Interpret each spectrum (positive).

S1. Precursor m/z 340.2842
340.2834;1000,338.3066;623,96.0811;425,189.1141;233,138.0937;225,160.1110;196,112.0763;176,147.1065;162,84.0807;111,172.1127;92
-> Ion formula probably C20H38NO3+. Eluted at 8.3 min.

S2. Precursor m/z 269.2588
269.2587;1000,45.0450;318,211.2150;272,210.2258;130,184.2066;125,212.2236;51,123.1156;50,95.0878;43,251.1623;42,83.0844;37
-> Ion formula probably C16H33N2O+. Eluted at 8.3 min.

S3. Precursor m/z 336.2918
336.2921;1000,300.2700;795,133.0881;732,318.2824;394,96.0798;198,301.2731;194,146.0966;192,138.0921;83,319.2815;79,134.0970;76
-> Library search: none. No formula scored well. Precursor loses H2O to 318.2824, 2 H2O to 300.2700. Small ions: 138.0921 C8H12NO+, 134.0970 C9H12N+, 96.0798 C6H10N+. Eluted at 8.3 min.

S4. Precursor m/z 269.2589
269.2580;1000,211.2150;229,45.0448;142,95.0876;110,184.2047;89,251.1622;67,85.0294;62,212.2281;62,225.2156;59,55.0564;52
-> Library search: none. No formula scored well. Eluted at 8.3 min.

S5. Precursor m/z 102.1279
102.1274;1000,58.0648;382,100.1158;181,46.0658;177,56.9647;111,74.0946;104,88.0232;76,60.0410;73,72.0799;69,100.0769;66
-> [M+H]+ of C6H15N; best candidate, uncertain: Triethylamine, CCN(CC)CC. Eluted at 8.3 min.

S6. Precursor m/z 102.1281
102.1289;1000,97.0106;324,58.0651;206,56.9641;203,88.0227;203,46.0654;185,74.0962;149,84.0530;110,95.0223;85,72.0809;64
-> Ion formula C6H16N+; adduct and structure open. Eluted at 8.4 min.

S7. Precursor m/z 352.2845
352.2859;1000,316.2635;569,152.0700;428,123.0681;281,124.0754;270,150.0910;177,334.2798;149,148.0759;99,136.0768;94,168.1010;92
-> Ion formula probably C21H38NO3+. Confidence 0.82. Eluted at 8.4 min.
Fragment ions: m/z 123.0681 C7H9NO+•; m/z 124.0754 C7H10NO+; m/z 148.0759 C9H10NO+; m/z 150.0910 C9H12NO+; m/z 152.0700 C8H10NO2+; m/z 168.1010 C9H14NO2+; m/z 316.2635 C21H34NO+; m/z 352.2859 precursor

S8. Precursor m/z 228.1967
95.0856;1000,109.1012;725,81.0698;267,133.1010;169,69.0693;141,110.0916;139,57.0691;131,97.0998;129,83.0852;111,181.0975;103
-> Ion formula C13H26NO2+; adduct and structure open. This scan alone may not settle the call. Confidence 0.95. Eluted at 8.4 min.
Fragment ions: m/z 57.0691 C4H9+; m/z 69.0693 C5H9+; m/z 81.0698 C6H9+; m/z 83.0852 C6H11+; m/z 95.0856 C7H11+; m/z 109.1012 C8H13+; m/z 133.1010 C10H13+

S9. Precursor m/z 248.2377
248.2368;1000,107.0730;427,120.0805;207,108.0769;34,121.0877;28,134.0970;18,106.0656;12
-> Ion formula probably C17H30N+. Confidence 0.83. Eluted at 8.4 min.
Fragment ions: m/z 107.0730 C7H9N+•; m/z 120.0805 C8H10N+; m/z 134.0970 C9H12N+; m/z 248.2368 precursor

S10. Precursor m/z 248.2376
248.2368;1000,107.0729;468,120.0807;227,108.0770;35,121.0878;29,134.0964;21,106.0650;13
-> Ion formula probably C17H30N+. Class: Pyridines and derivatives. Confidence 0.83. Eluted at 8.4 min.
Fragment ions: m/z 107.0729 C7H9N+•; m/z 120.0807 C8H10N+; m/z 134.0964 C9H12N+; m/z 248.2368 precursor

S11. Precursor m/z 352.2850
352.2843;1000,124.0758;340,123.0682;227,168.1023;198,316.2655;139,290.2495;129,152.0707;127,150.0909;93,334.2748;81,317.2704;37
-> Ion formula probably C21H38NO3+. Confidence 0.82. Eluted at 8.4 min.
Fragment ions: m/z 123.0682 C7H9NO+•; m/z 124.0758 C7H10NO+; m/z 150.0909 C9H12NO+; m/z 152.0707 C8H10NO2+; m/z 168.1023 C9H14NO2+; m/z 334.2748 C21H36NO2+; m/z 352.2843 precursor

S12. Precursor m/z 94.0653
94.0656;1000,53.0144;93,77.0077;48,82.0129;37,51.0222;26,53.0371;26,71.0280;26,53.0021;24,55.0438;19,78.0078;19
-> Ion formula C6H8N+; adduct and structure open. This scan alone may not settle the call. Eluted at 8.5 min.

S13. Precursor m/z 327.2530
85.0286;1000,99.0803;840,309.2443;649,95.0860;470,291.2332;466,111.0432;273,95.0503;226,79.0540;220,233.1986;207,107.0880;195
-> C19H35O4+; most likely C19H34O4 as [M+H]+. No structure assigned. Confidence 0.79. Eluted at 8.5 min.
Fragment ions: m/z 79.0540 C6H7+; m/z 85.0286 C4H5O2+; m/z 95.0860 C7H11+; m/z 99.0803 C6H11O+; m/z 111.0432 C6H7O2+; m/z 291.2332 C19H31O2+

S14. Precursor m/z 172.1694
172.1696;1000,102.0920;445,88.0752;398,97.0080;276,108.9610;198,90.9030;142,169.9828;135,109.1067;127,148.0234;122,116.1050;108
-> C10H22NO+; most likely C10H21NO as [M+H]+. No structure assigned. Eluted at 8.5 min.

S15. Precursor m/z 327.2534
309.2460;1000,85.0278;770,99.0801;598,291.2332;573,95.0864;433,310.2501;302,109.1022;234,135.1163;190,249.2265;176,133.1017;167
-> C19H35O4+; most likely C19H34O4 as [M+H]+. No structure assigned. Confidence 0.79. Eluted at 8.5 min.
Fragment ions: m/z 85.0278 C4H5O2+; m/z 95.0864 C7H11+; m/z 99.0801 C6H11O+; m/z 109.1022 C8H13+; m/z 133.1017 C10H13+; m/z 135.1163 C10H15+; m/z 291.2332 C19H31O2+

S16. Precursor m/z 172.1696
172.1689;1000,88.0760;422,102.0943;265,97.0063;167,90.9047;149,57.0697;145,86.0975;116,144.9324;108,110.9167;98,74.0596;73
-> C10H22NO+; most likely C10H21NO as [M+H]+. No structure assigned. Eluted at 8.5 min.

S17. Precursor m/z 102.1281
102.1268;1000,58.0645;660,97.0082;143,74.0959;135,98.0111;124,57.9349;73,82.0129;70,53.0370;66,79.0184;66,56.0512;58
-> Ion formula probably C6H16N+. Class: Organonitrogen compounds. Confidence 0.53. Eluted at 8.5 min.
Fragment ions: m/z 58.0645 C3H8N+; m/z 74.0959 C4H12N+; m/z 102.1268 precursor
Ranked candidates for C6H15N [M+H]+: 0.39 Triethylamine, CCN(CC)CC; 0.05 hexylamine, CCCCCCN; 0.56 none of these

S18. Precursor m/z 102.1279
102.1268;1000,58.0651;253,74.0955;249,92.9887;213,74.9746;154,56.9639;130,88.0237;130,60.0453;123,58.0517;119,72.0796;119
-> C6H16N+; most likely C6H15N as [M+H]+. No structure assigned. Eluted at 8.5 min.

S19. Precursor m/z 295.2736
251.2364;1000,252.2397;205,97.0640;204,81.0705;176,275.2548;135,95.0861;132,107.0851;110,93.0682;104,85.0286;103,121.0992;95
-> Ion formula probably C18H35N2O+. Confidence 0.63. Eluted at 8.5 min.
Fragment ions: m/z 81.0705 C6H9+; m/z 95.0861 C7H11+; m/z 97.0640 C6H9O+; m/z 107.0851 C8H11+; m/z 251.2364 C17H31O+

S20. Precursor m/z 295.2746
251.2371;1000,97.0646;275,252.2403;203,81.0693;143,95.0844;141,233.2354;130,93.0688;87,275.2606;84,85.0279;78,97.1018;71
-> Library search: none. Ranked ion formulas (unconfirmed): C18H35N2O+ (47% of fragment height). Small ions: 97.1018 C7H13+, 85.0279 C4H5O2+, 81.0693 C6H9+. Eluted at 8.6 min.

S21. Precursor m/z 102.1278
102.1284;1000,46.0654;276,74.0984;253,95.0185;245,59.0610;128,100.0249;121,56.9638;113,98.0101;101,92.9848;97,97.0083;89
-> C6H16N+; most likely C6H15N as [M+H]+. No structure assigned. Eluted at 8.6 min.

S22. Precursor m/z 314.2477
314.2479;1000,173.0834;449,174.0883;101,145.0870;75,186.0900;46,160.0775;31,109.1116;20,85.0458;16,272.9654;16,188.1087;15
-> Ion formula probably C21H32NO+. This scan alone may not settle the call. Confidence 0.69. Eluted at 8.6 min.
Fragment ions: m/z 173.0834 C11H11NO+•; m/z 314.2479 precursor

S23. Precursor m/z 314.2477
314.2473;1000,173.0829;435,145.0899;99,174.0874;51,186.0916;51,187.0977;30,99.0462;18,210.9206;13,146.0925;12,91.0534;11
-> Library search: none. Ranked ion formulas (unconfirmed): C21H32NO+ (44% of fragment height). If right, neutral C21H31NO, [M+H]+. Eluted at 8.6 min.

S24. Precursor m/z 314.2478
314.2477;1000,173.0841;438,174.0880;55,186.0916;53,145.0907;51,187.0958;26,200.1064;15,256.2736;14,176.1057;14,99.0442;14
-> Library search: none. Ranked ion formulas (unconfirmed): C21H32NO+ (39% of fragment height). If right, neutral C21H31NO, [M+H]+. Eluted at 8.6 min.

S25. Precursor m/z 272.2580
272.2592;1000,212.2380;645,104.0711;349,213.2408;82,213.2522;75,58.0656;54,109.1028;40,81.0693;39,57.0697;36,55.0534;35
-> C16H34NO2+; most likely C16H33NO2 as [M+H]+. No structure assigned. Confidence 0.90. Eluted at 8.6 min.
Fragment ions: m/z 55.0534 C4H7+; m/z 57.0697 C4H9+; m/z 58.0656 C3H8N+; m/z 81.0693 C6H9+; m/z 104.0711 C4H10NO2+; m/z 212.2380 C14H30N+; m/z 272.2592 precursor
Ranked candidates for C16H33NO2 [M+H]+: 0.09 2-(Dodecyldimethylammonio)acetate, CCCCCCCCCCCC[N+](C)(C)CC(=O)[O-]; 0.07 methyl 2-(dodecylamino)propanoate, CCCCCCCCCCCCNC(C)C(=O)OC; 0.84 none of these

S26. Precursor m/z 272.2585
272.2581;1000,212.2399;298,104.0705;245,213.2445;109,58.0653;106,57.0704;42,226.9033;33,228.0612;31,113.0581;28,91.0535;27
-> C16H34NO2+; most likely C16H33NO2 as [M+H]+. No structure assigned. Confidence 0.70. Eluted at 8.6 min.
Fragment ions: m/z 57.0704 C4H9+; m/z 58.0653 C3H8N+; m/z 91.0535 C7H7+; m/z 104.0705 C4H10NO2+; m/z 272.2581 precursor

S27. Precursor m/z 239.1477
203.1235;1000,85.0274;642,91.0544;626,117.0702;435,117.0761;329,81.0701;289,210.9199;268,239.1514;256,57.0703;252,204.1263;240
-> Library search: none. No formula scored well. Small ions: 91.0544 C7H7+, 81.0701 C6H9+, 57.0703 C4H9+. Eluted at 8.6 min.

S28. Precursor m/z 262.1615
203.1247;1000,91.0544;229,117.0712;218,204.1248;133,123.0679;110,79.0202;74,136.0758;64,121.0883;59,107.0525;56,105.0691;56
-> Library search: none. No formula scored well. Small ions: 105.0691 C8H9+, 91.0544 C7H7+. Eluted at 8.7 min.

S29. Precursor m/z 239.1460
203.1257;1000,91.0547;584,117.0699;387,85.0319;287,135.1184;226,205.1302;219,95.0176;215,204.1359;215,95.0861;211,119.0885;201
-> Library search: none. No formula scored well. Precursor loses 2 H2O to 203.1257. Small ions: 95.0861 C7H11+, 91.0547 C7H7+. Eluted at 8.7 min.

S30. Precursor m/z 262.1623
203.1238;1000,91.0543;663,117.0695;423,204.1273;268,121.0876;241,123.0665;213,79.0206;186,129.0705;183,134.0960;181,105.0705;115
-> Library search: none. No formula scored well. Small ions: 134.0960 C9H12N+, 129.0705 C10H9+, 117.0695 C9H9+, 105.0705 C8H9+, 91.0543 C7H7+. Eluted at 8.7 min.

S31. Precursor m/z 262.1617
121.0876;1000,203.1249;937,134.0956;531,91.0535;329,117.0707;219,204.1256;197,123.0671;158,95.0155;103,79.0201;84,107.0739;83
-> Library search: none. No formula scored well. Small ions: 134.0956 C9H12N+, 117.0707 C9H9+, 91.0535 C7H7+. Eluted at 8.7 min.

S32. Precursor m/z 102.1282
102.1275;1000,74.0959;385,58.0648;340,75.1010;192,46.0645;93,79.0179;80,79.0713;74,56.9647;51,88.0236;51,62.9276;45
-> [M+H]+ of C6H15N; best candidate, uncertain: Triethylamine, CCN(CC)CC. Confidence 0.61. Eluted at 8.7 min.
Fragment ions: m/z 46.0645 C2H8N+; m/z 58.0648 C3H8N+; m/z 74.0959 C4H12N+; m/z 102.1275 precursor
Ranked candidates for C6H15N [M+H]+: 0.61 Triethylamine, CCN(CC)CC; 0.39 none of these

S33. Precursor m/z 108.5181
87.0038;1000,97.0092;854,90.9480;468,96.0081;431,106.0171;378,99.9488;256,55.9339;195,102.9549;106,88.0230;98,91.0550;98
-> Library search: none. No formula scored well. Eluted at 8.7 min.

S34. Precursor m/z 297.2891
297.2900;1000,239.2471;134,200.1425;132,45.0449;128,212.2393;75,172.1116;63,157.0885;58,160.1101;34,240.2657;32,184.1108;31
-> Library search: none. No formula scored well. Eluted at 8.7 min.

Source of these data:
Source: Dictyotales
Acquired on: UHPLC-ESI-MS qTof
Preparation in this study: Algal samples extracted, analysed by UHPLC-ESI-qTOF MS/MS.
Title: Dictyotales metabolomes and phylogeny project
